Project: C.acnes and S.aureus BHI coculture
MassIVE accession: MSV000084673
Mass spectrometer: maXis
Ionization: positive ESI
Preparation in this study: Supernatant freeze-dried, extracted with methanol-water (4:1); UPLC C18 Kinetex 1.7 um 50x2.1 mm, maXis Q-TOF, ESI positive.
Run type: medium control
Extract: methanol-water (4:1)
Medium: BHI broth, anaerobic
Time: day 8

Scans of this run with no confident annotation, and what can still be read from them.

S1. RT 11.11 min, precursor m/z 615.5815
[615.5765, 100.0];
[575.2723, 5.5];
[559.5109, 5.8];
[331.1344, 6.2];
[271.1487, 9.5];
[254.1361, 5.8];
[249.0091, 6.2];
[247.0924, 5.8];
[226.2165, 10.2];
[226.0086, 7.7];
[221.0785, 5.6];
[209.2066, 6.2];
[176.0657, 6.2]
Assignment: Best ion formula, uncertain: C38H76N2NaO2+. This ion alone may not settle the call.

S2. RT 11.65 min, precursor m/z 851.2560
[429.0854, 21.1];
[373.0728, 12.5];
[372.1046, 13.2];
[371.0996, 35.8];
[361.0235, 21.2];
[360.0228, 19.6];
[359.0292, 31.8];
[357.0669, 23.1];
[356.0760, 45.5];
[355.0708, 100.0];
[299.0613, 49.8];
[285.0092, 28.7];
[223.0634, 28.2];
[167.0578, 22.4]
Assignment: Likely siloxane background ion. (p = 0.95)

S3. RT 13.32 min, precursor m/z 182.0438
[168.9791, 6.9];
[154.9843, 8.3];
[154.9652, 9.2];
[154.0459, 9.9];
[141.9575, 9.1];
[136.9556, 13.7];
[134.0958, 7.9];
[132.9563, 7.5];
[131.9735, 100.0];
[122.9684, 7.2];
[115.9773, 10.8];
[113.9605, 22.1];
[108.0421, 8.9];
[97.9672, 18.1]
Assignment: Best ion formula, uncertain: C8H8NO4+. This scan alone may not settle the call. Some main peaks are unassigned, so the spectrum may be mixed.
